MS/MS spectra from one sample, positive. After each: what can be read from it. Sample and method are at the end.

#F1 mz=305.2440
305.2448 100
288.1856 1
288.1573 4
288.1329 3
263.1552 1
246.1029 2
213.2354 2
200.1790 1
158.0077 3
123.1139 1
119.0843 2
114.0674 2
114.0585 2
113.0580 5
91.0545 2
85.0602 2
The ion is C18H34NaO2+. This ion alone may not settle the call. RT 186 s.

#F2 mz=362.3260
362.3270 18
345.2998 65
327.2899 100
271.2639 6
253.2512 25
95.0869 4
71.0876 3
Likely the lipid MG 17:0 (C20H40O4, [M+NH4]+). Estimated probability 0.83. RT 188 s.
Fragment ions: 253.2512 C17H33O+; 271.2639 C17H35O2+ (C3H9NO2 lost); 327.2899 C20H39O3+ (H2O + NH3 lost); 345.2998 C20H41O4+ (NH3 lost); 362.3270 C20H44NO4+ (precursor)

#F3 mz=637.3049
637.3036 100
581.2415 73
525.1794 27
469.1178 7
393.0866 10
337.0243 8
Best ion formula, uncertain: C33H51O8P2+. This ion alone may not settle the call. Estimated probability 0.76. RT 162 s.
Fragment ions: 393.0866 C15H23O8P2+; 469.1178 C21H27O8P2+; 525.1794 C25H35O8P2+; 581.2415 C29H43O8P2+ (C4H8 lost); 637.3036 C33H51O8P2+ (precursor)

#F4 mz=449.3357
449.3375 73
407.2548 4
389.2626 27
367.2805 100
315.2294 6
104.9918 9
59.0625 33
The ion is C26H45N2O4+. This ion alone may not settle the call. Much of the strong signal is not assigned to this ion. RT 192 s.

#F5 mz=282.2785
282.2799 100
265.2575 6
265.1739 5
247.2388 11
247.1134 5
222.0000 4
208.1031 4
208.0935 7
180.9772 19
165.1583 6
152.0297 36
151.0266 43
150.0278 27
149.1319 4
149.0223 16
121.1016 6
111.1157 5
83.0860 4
The ion is C18H36NO+. A better scan would help confirm this. RT 168 s.

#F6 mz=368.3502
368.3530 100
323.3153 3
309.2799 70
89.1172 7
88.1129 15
Ranked ion formulas (unconfirmed): C23H46NO2+ (37% of fragment height). By mass alone: 88.1129 C5H14N+. RT 171 s.

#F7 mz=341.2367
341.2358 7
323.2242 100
Probably not a sample metabolite as such: calcium adduct ion, CaC18H37O3+. Estimated probability 0.53. RT 193 s.

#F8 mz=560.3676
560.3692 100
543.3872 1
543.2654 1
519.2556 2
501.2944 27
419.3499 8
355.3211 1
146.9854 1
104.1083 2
Likely the lipid LPC 19:0 (C27H56NO7P, [M+Na]+). Estimated probability 0.73. RT 179 s.
Fragment ions: 355.3211 C22H43O3+; 419.3499 C25H48NaO3+; 501.2944 C24H47NaO7P+ (C3H9N lost); 560.3692 C27H56NNaO7P+ (precursor)

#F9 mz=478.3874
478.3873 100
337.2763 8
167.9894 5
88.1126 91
The ion is C29H52NO4+. A better scan would help confirm this. Estimated probability 0.92. RT 178 s.
Fragment ions: 88.1126 C5H14N+; 478.3873 C29H52NO4+ (precursor)

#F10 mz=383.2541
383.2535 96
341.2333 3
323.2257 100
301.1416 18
The ion is C20H40KO4+. This ion alone may not settle the call. RT 191 s.

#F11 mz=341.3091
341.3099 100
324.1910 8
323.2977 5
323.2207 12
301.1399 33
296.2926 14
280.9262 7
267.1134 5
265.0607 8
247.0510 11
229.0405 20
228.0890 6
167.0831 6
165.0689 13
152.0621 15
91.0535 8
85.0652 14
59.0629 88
By mass alone: 91.0535 C7H7+, 85.0652 C5H9O+. RT 183 s.

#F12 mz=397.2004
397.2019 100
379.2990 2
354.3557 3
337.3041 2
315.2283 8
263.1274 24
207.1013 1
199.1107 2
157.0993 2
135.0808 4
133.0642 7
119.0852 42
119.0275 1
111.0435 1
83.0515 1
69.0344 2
The ion is C24H29O5+. Estimated probability 0.94. RT 166 s.
Fragment ions: 119.0852 C9H11+; 133.0642 C9H9O+; 135.0808 C9H11O+; 199.1107 C14H15O+; 263.1274 C15H19O4+; 397.2019 C24H29O5+ (precursor)
Structure candidates for C24H30O6 [M+H-H2O]+, most likely first: Dimethyldibenzylidene sorbitol, Cc1ccc(C2OC3COC(c4ccc(C)c(C)c4)OC3C(C(O)CO)O2)cc1C, p=0.21; Cc1ccc(C)c(C2OC3COC(c4cc(C)ccc4C)OC3C(C(O)CO)O2)c1, p=0.04; other, p=0.75

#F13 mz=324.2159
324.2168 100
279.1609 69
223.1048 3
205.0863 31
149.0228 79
Best ion formula, uncertain: C18H30NO4+. A better scan would help confirm this. RT 178 s.

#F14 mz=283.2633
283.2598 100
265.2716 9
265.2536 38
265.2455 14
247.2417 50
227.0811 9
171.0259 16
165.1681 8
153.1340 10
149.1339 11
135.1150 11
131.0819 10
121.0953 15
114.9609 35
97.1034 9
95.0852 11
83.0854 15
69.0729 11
Losses from the precursor: H2O to 265.2536, 2 H2O to 247.2417. By mass alone: 95.0852 C7H11+, 83.0854 C6H11+. RT 188 s.

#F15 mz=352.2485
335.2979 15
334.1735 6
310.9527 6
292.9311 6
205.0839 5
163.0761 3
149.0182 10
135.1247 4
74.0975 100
The ion is C20H34NO4+. A better scan would help confirm this. RT 188 s.

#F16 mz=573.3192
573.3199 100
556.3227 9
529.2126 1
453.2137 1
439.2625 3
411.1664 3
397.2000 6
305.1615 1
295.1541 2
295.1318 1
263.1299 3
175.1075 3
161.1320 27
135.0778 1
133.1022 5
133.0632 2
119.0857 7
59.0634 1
By mass alone: 161.1320 C12H17+, 133.1022 C10H13+, 119.0857 C9H11+. RT 189 s.

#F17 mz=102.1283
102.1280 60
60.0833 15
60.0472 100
Best ion formula, uncertain: C6H16N+. RT 175 s.

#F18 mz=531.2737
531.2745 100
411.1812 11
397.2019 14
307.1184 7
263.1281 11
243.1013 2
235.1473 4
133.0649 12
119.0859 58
Ranked ion formulas (unconfirmed): C33H39O6+ (95% of fragment height). By mass alone: 119.0859 C9H11+. RT 169 s.

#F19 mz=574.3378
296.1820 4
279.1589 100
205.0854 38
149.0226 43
Best ion formula, uncertain: C32H48NO8+. This ion alone may not settle the call. Estimated probability 0.58. RT 175 s.
Fragment ions: 149.0226 C8H5O3+; 205.0854 C12H13O3+; 279.1589 C16H23O4+

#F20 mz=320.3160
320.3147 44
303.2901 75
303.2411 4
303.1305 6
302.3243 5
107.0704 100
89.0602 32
[M+NH4]+ of C18H38O3; a weak lead is 2-(2-tetradecoxyethoxy)ethanol, CCCCCCCCCCCCCCOCCOCCO or something close to it. Estimated probability 0.62. RT 168 s.
Fragment ions: 107.0704 C4H11O3+; 303.2901 C18H39O3+ (NH3 lost); 320.3147 C18H42NO3+ (precursor)
Structure candidates for C18H38O3 [M+NH4]+, most likely first: 2-(2-tetradecoxyethoxy)ethanol, CCCCCCCCCCCCCCOCCOCCO, p=0.62; other, p=0.38

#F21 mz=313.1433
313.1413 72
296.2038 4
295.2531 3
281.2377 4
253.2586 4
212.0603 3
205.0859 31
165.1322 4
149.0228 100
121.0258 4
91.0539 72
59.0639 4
Ranked ion formulas (unconfirmed): C19H21O4+ (45% of fragment height). The first would be C19H20O4 as [M+H]+. If C19H21O4+: fragment formulas: 205.0859 C12H13O3+, 149.0228 C8H5O3+, 91.0539 C7H7+. RT 191 s.

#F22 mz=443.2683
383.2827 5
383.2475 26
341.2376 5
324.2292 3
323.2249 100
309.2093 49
Ranked ion formulas (unconfirmed): C21H39N4O4S+ (100% of fragment height). Losses from the precursor: C2H4O2 to 383.2475. RT 194 s.

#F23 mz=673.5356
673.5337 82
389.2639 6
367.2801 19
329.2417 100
Ranked ion formulas (unconfirmed): C37H73N2O8+ (100% of fragment height). RT 195 s.

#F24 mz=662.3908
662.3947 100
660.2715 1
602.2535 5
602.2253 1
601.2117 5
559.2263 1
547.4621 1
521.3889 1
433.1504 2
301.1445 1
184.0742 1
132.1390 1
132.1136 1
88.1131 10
By mass alone: 132.1390 C7H18NO+, 132.1136 C5H14N3O+. RT 172 s.

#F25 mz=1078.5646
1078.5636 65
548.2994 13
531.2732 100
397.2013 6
Best ion formula, uncertain: C66H80NO12+. This ion alone may not settle the call. Much of the strong signal is not assigned to this ion. RT 161 s.

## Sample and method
Source: Mus musculus
Run details: time: 24 weeks of age; strain: C57BL/6; treatment: high-fat diet, diet reversed to control; material: sciatic nerve
Project: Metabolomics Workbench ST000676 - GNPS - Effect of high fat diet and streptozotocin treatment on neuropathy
